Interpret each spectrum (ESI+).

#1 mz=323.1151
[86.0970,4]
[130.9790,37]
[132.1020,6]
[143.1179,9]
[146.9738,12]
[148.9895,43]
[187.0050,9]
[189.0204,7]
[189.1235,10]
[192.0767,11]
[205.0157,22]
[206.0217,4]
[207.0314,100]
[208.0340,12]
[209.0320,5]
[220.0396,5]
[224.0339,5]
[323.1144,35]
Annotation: By mass alone: 143.1179 C7H15N2O+, 132.1020 C6H14NO2+. It comes off at 0.7 min.

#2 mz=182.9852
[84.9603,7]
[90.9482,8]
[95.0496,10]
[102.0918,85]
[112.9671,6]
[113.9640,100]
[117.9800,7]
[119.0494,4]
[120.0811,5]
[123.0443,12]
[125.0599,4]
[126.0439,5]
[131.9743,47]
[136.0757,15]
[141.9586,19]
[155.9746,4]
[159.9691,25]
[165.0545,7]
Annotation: Probably not a sample metabolite as such: iron adduct ion, FeC5H7N2O2+. It comes off at 0.6 min.

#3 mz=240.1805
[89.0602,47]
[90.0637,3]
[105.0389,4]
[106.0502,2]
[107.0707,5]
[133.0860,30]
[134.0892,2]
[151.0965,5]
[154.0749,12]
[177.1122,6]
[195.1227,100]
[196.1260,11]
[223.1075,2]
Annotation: [M+NH4]+ of C10H22O5, probably 3,6,9,12-Tetraoxatetradecan-1-ol, CCOCCOCCOCCOCCO. Class: Organooxygen compounds. It comes off at 0.6 min.
Chance of each structure for C10H22O5 [M+NH4]+: 72% 3,6,9,12-Tetraoxatetradecan-1-ol, CCOCCOCCOCCOCCO; 28% other
Peak formulas, by exact mass: 89.0602 C4H9O2+ loss of C6H17NO3; 107.0707 C4H11O3+ from *OCCOCCO; 151.0965 C6H15O4+ from *OCCOCCOCCO; 177.1122 C8H17O4+ loss of C2H9NO; 195.1227 C8H19O5+ loss of C2H7N

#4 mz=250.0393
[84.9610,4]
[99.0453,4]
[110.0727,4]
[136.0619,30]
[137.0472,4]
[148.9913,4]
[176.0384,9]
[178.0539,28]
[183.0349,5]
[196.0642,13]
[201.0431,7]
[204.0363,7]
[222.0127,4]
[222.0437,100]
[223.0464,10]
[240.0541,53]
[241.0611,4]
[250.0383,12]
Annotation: Probably not a sample metabolite as such: calcium adduct ion, CaC10H12NO4+. It comes off at 0.6 min.

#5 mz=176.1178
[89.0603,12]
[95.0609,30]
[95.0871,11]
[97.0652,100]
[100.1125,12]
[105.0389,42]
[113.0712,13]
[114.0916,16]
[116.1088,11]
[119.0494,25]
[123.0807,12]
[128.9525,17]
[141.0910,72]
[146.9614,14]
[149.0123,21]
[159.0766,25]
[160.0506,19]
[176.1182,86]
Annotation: Best ion formula, uncertain: C10H14N3+. A better scan would help confirm this. Some main peaks are unassigned, so the spectrum may be mixed. It comes off at 0.6 min.

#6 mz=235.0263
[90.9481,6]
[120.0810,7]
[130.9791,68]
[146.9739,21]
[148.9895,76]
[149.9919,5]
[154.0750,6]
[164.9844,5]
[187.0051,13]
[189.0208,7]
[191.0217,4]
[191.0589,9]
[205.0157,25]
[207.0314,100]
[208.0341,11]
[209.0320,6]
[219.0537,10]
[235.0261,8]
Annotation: Probably not a sample metabolite as such: iron adduct ion, FeC7H15O5+. It comes off at 0.6 min.

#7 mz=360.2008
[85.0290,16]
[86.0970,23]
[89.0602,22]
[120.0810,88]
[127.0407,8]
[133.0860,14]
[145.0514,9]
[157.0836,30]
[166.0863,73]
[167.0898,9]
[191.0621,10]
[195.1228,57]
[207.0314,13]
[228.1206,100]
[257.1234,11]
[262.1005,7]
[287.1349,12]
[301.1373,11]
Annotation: Best ion formula, uncertain: C17H30NO7+. A better scan would help confirm this. It comes off at 0.6 min.
Peak formulas, by exact mass: 85.0290 C4H5O2+; 89.0602 C4H9O2+; 166.0863 C9H12NO2+ loss of C8H18O5; 195.1228 C8H19O5+ loss of C9H11NO2

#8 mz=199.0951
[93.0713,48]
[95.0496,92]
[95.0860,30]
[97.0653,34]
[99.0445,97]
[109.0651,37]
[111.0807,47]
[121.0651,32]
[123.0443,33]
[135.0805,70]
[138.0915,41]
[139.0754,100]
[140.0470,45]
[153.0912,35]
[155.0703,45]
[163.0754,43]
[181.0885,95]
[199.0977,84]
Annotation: By mass alone: 155.0703 C8H11O3+, 138.0915 C8H12NO+, 135.0805 C9H11O+, 123.0443 C7H7O2+, 121.0651 C8H9O+, 111.0807 C7H11O+, 109.0651 C7H9O+, 99.0445 C5H7O2+, 97.0653 C6H9O+, 95.0860 C7H11+, 95.0496 C6H7O+. It comes off at 0.7 min.

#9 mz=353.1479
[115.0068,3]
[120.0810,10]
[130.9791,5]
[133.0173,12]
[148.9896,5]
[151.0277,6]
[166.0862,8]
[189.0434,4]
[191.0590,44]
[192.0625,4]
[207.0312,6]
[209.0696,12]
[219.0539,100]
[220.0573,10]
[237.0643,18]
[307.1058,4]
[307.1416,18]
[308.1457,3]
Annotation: Neutral losses: CH2O2 to 307.1416. By mass alone: 120.0810 C8H10N+. It comes off at 0.6 min.

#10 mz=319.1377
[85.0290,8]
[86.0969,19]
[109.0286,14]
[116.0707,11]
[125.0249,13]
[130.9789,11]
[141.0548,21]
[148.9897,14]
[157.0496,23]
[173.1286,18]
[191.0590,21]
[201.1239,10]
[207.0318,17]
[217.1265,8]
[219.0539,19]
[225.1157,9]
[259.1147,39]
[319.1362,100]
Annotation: By mass alone: 173.1286 C8H17N2O2+, 141.0548 C7H9O3+, 116.0707 C5H10NO2+, 109.0286 C6H5O2+, 86.0969 C5H12N+, 85.0290 C4H5O2+. It comes off at 0.6 min.

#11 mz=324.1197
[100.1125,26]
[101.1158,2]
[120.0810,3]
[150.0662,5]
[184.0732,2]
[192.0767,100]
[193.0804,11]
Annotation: Neutral losses: C5H8O4 to 192.0767. By mass alone: 100.1125 C6H14N+. Candidate ion formulas, none certain: C14H18N3O6+ 0.28. It comes off at 0.5 min.

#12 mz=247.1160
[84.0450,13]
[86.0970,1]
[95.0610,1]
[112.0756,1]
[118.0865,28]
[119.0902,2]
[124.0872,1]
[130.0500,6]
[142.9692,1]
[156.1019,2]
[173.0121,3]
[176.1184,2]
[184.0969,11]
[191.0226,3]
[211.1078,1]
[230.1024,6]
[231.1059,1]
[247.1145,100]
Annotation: Best ion formula, uncertain: C9H20NaO6+. A better scan would help confirm this. It comes off at 0.5 min.

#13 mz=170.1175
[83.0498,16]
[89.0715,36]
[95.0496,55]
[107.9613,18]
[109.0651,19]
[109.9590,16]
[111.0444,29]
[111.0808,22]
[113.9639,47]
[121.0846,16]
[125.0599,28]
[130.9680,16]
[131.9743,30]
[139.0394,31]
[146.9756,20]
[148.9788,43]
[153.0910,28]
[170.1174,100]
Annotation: Composition C9H16NO2+; not identified further. Possibly formed in the source. It comes off at 0.6 min.

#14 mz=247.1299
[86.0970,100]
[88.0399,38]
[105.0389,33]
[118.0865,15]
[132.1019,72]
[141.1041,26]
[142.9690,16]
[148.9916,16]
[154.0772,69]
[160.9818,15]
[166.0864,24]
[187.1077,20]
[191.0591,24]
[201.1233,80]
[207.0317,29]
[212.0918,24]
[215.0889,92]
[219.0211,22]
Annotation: Best ion formula, uncertain: C10H19N2O5+. A better scan would help confirm this. It comes off at 0.7 min.

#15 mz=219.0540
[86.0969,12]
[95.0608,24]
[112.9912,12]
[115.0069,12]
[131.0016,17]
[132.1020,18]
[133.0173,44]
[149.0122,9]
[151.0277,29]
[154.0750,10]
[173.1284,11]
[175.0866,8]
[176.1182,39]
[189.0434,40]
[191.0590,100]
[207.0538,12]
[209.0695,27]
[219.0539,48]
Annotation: Probably not a sample metabolite as such: iron adduct ion, FeC5H15N4O2+. A better scan would help confirm this. It comes off at 0.7 min.

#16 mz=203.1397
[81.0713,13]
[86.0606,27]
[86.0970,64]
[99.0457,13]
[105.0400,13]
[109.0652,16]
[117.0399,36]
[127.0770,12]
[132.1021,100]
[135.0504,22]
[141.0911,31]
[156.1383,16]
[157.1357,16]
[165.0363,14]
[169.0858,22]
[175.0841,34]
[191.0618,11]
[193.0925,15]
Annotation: Best ion formula, uncertain: C9H19N2O3+. Class: Carboxylic acids and derivatives. It comes off at 0.7 min.
Chance of each structure for C9H18N2O3 [M+H]+: 26% Ala-Leu, CC(C)CC(NC(=O)C(C)N)C(=O)O; 11% Ala-Ile, CCC(C)C(NC(=O)C(C)N)C(=O)O; 63% other
Peak formulas, by exact mass: 86.0606 C4H8NO+ loss of C5H11NO2; 86.0970 C5H12N+ loss of C4H7NO3; 109.0652 C7H9O+ loss of C2H10N2O2; 132.1021 C6H14NO2+ loss of C3H5NO; 141.0911 C8H13O2+ loss of CH6N2O

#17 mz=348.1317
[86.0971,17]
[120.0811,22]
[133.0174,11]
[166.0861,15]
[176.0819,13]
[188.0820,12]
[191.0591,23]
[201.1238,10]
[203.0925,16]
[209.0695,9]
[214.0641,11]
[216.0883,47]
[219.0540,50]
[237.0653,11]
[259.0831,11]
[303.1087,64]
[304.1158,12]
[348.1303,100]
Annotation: Likely Kinetin Riboside, OCC1OC(n2cnc3c(NCc4ccco4)ncnc32)C(O)C1O or a close isomer (C15H17N5O5, [M+H]+). A better scan would help confirm this. It comes off at 0.6 min.
Chance of each structure for C15H17N5O5 [M+H]+: 38% Kinetin Riboside, OCC1OC(n2cnc3c(NCc4ccco4)ncnc32)C(O)C1O; 62% other
Peak formulas, by exact mass: 86.0971 C5H12N+; 120.0811 C8H10N+; 166.0861 C9H12NO2+ loss of C6H6N4O3; 176.0819 C9H10N3O+ loss of C6H8N2O4; 188.0820 C10H10N3O+ loss of C5H8N2O4; 209.0695 C11H7N5+•; 216.0883 C10H10N5O+ loss of C5H8O4; 237.0653 C14H9N2O2+ loss of CH9N3O3; 259.0831 C12H11N4O3+ loss of C3H7NO2; 303.1087 C14H15N4O4+ loss of CH3NO; 304.1158 C14H16N4O4+•; 348.1303 precursor

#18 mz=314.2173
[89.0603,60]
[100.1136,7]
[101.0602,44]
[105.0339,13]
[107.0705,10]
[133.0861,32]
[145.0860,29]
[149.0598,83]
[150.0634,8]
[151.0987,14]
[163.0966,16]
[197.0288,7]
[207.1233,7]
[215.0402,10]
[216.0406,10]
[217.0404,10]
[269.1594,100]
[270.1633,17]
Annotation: Best ion formula, uncertain: C13H32NO7+. It comes off at 0.7 min.
Peak formulas, by exact mass: 89.0603 C4H9O2+; 101.0602 C5H9O2+; 105.0339 C7H5O+; 107.0705 C4H11O3+; 145.0860 C7H13O3+ loss of C6H19NO4; 149.0598 C9H9O2+ loss of C4H23NO5; 151.0987 C9H13NO+•; 163.0966 C7H15O4+ loss of C6H17NO3; 269.1594 C11H25O7+ loss of C2H7N

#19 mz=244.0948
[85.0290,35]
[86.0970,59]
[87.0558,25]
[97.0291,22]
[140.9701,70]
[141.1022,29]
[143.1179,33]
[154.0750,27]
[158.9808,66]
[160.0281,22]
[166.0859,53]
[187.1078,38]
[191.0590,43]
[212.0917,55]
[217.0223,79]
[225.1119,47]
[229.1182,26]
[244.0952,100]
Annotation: Best ion formula, uncertain: C9H19KNO4+. Another ion of the same compound would help confirm this. Some main peaks are unassigned, so the spectrum may be mixed. It comes off at 0.6 min.

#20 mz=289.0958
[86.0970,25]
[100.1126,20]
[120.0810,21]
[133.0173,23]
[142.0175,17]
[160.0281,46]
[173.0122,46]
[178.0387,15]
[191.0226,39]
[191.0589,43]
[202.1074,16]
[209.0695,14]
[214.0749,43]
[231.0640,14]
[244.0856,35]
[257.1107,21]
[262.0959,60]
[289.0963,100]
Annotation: By mass alone: 120.0810 C8H10N+, 100.1126 C6H14N+, 86.0970 C5H12N+. It comes off at 0.6 min.

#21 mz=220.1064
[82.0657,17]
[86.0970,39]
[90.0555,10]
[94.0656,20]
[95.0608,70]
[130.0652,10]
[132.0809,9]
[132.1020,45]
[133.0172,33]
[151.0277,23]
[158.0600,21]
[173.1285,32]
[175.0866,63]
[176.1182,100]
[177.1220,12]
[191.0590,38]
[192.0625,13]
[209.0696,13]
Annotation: By mass alone: 132.0809 C9H10N+, 130.0652 C9H8N+, 95.0608 C5H7N2+, 94.0656 C6H8N+, 90.0555 C3H8NO2+, 86.0970 C5H12N+, 82.0657 C5H8N+. It comes off at 0.6 min.

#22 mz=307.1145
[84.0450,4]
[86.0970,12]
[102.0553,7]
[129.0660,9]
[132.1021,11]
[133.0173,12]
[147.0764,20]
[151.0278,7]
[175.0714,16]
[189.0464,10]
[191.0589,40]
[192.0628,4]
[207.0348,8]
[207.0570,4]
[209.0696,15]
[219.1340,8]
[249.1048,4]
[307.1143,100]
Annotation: Neutral losses: C5H8O4 to 175.0714. By mass alone: 147.0764 C5H11N2O3+, 132.1021 C6H14NO2+, 129.0660 C5H9N2O2+, 102.0553 C4H8NO2+, 86.0970 C5H12N+, 84.0450 C4H6NO+. It comes off at 0.7 min.

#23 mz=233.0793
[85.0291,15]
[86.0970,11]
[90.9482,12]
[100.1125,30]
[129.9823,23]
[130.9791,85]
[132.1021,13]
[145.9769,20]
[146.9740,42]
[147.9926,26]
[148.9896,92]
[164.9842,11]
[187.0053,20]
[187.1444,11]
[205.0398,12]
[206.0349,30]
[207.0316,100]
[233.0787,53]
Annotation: By mass alone: 100.1125 C6H14N+, 86.0970 C5H12N+, 85.0291 C4H5O2+. It comes off at 0.6 min.

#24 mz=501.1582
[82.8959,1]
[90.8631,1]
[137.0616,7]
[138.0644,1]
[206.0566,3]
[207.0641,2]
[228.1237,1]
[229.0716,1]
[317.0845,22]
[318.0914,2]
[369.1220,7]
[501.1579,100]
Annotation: Best ion formula, uncertain: C20H30NaO13+. A better scan would help confirm this. It comes off at 0.7 min.
Chance of each structure for C20H30O13 [M+Na]+: 14% Kelampayoside A, COc1cc(OC2OC(COC3OCC(O)(CO)C3O)C(O)C(O)C2O)cc(OC)c1OC; 3% COc1cc(OC2OC(COC3OCC(O)C(O)C3O)C(O)C(O)C2O)cc(OC)c1OC; 83% other
Peak formulas, by exact mass: 229.0716 C10H13O6+; 317.0845 C11H18NaO9+ loss of C9H12O4; 501.1579 precursor

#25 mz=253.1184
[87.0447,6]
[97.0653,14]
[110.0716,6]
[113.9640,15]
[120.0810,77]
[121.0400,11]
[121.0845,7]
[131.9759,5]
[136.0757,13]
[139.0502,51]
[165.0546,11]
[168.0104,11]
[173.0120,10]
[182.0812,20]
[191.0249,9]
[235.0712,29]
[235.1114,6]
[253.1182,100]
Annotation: C12H17N2O4+; most likely C12H16N2O4 as [M+H]+. No structure assigned. A better scan would help confirm this. It comes off at 0.6 min.
Peak formulas, by exact mass: 87.0447 C4H7O2+ loss of C8H10N2O2; 97.0653 C6H9O+ loss of C6H8N2O3; 120.0810 C8H10N+ loss of C4H7NO4; 121.0400 C6H5N2O+ loss of C6H12O3; 136.0757 C8H10NO+ loss of C4H7NO3; 139.0502 C6H7N2O2+ loss of C6H10O2; 165.0546 C9H9O3+ loss of C3H8N2O; 182.0812 C9H12NO3+ loss of C3H5NO; 253.1182 precursor

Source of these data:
Listed for the study as a whole: Homo sapiens, environmental samples
Instrument: Orbitrap (Q-Exactive)
Preparation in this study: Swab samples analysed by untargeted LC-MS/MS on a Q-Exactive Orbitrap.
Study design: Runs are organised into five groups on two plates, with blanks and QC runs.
Sample: material: swab
Accession: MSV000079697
